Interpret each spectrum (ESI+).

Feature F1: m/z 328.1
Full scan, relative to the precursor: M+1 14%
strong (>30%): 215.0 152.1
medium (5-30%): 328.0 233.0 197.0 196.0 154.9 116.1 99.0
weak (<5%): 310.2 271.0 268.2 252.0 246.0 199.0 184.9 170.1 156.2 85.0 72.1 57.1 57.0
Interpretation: Likely inorganic or metal-containing ion. A better scan would help confirm this. Retention 4.1 min.

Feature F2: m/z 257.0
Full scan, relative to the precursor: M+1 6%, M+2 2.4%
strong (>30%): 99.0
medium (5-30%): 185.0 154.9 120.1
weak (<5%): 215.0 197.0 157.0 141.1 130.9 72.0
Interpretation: Likely inorganic or metal-containing ion. A better scan would help confirm this. Retention 3.8 min.

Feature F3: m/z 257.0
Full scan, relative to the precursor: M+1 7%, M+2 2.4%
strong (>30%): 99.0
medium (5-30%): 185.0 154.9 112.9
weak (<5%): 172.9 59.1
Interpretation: Likely inorganic or metal-containing ion. Retention 3.8 min.

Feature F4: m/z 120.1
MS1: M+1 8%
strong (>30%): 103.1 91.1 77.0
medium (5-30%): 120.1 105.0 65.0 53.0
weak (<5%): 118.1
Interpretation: Best ion formula, uncertain: C5H14NS+. The call may need more than this one scan. Retention 4.0 min.

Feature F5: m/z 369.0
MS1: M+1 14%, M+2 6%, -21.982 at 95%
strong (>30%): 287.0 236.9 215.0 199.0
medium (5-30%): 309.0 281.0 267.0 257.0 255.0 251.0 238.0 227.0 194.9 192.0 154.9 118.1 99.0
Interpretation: Likely inorganic or metal-containing ion. Retention 3.8 min.

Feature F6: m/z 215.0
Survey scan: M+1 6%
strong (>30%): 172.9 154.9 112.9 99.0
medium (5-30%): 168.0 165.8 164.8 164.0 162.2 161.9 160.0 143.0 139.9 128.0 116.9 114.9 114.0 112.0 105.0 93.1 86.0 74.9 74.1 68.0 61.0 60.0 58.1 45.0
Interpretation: Likely inorganic or metal-containing ion. A better scan would help confirm this. Retention 3.9 min.

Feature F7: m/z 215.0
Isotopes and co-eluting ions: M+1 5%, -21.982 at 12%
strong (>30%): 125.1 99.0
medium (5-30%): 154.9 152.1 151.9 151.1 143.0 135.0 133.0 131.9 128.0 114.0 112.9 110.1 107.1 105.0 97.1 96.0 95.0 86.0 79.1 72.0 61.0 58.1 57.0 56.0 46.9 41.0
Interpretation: Likely inorganic or metal-containing ion. A better scan would help confirm this. Retention 3.8 min.

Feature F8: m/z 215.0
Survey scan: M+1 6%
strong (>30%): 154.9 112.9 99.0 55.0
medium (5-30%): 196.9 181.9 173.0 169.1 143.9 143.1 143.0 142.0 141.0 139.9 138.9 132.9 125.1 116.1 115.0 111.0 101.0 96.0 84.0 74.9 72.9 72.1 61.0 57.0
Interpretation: Likely inorganic or metal-containing ion. A better scan would help confirm this. Retention 4.2 min.

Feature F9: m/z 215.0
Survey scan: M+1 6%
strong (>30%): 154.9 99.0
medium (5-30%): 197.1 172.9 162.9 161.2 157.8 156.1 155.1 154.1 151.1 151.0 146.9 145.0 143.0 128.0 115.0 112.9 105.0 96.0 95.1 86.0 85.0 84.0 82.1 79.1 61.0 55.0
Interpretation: Likely inorganic or metal-containing ion. A better scan would help confirm this. Retention 3.9 min.

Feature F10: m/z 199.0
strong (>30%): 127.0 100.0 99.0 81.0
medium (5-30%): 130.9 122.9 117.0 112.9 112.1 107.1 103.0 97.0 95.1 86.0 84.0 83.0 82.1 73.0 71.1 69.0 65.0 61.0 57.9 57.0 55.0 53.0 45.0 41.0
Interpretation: Likely inorganic or metal-containing ion. A better scan would help confirm this. Retention 3.9 min.

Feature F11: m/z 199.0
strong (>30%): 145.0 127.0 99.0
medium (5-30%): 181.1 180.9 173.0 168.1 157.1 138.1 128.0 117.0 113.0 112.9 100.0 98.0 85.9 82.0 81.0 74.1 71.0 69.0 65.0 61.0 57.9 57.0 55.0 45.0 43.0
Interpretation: Likely inorganic or metal-containing ion. A better scan would help confirm this. Retention 3.9 min.

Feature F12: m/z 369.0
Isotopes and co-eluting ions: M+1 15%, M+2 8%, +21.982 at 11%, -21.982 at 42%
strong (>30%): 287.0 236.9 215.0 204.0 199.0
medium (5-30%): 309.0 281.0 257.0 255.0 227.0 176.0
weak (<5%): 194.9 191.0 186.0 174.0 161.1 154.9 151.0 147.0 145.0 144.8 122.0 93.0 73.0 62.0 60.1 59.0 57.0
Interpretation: Likely inorganic or metal-containing ion. A better scan would help confirm this. Retention 3.9 min.

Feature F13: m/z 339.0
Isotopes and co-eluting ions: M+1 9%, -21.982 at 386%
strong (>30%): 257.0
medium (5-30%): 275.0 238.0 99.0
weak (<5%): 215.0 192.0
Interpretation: Likely inorganic or metal-containing ion. Retention 3.8 min.

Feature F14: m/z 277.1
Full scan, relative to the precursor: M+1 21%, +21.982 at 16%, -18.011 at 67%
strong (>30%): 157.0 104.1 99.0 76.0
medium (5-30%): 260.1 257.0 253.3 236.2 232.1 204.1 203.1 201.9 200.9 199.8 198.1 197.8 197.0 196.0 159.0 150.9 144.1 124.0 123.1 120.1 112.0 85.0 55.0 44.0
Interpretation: Best ion formula, uncertain: C12H21O7+. Retention 3.3 min.

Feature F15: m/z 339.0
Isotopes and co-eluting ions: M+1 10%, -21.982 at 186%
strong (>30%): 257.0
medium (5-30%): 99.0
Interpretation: Likely inorganic or metal-containing ion. Retention 3.9 min.

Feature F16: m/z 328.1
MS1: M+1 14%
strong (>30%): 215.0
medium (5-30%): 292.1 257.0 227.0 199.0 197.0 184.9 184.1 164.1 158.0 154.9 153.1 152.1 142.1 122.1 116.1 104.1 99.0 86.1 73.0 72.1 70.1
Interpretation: Likely inorganic or metal-containing ion. A better scan would help confirm this. Retention 4.2 min.

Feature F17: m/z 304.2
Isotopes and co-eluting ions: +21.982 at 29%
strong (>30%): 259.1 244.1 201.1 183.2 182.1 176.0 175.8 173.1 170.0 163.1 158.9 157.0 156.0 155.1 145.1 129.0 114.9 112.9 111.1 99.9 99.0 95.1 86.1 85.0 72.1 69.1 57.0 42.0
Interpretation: Best ion formula, uncertain: C14H26NO6+. The call may need more than this one scan. Retention 4.1 min.

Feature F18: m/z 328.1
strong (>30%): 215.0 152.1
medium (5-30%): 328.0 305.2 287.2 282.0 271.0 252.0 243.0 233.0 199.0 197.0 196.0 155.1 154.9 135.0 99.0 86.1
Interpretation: Likely inorganic or metal-containing ion. A better scan would help confirm this. Retention 4.1 min.

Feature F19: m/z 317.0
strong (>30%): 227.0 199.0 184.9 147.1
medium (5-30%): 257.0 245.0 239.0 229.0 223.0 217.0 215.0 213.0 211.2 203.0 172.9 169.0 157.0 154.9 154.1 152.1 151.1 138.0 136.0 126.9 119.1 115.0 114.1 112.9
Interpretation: Likely inorganic or metal-containing ion. A better scan would help confirm this. Retention 3.6 min.

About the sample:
Source: Homo sapiens
MS platform: ABI Sciex 6600 TripleTOF
Study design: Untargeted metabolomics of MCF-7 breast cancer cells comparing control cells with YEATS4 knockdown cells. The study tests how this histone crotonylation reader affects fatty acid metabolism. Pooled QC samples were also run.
This injection: strain: MCF-7; material: breast cancer cells; genotype: wild type; chromatography: Reversed phase; ACQUITY UPLC BEH Amide (100 x 2.1mm,1.7um)
Project: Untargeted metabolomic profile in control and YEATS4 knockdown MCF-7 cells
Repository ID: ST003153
